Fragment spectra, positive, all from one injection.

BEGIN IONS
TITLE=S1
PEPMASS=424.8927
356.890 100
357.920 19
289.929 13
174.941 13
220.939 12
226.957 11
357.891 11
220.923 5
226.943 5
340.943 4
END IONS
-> Likely inorganic or metal-containing ion. (p = 0.65). CE 35.

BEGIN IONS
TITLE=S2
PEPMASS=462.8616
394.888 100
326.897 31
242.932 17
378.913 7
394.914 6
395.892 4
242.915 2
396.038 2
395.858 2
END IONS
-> Likely inorganic or metal-containing ion. (p = 0.80). CE 35.

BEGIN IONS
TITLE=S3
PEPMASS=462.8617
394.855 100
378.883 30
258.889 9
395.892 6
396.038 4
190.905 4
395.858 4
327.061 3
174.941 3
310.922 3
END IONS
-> Likely inorganic or metal-containing ion. (p = 0.80). CE 35.

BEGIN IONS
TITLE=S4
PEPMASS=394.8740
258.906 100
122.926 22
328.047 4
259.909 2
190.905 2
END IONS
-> Likely inorganic or metal-containing ion. (p = 0.65). CE 35.

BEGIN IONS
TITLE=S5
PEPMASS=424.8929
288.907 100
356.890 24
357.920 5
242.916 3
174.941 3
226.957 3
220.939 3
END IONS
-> Likely inorganic or metal-containing ion. (p = 0.65). CE 35.

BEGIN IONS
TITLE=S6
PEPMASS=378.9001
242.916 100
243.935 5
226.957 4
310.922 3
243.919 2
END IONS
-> Likely inorganic or metal-containing ion. (p = 0.65). CE 35.

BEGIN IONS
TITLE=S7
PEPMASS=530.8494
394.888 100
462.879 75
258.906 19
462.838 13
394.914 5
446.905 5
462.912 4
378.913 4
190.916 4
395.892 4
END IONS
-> Likely inorganic or metal-containing ion. (p = 0.80). CE 35.

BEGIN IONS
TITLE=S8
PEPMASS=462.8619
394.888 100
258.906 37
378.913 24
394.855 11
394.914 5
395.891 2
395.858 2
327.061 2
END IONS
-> Likely inorganic or metal-containing ion. (p = 0.80). CE 35.
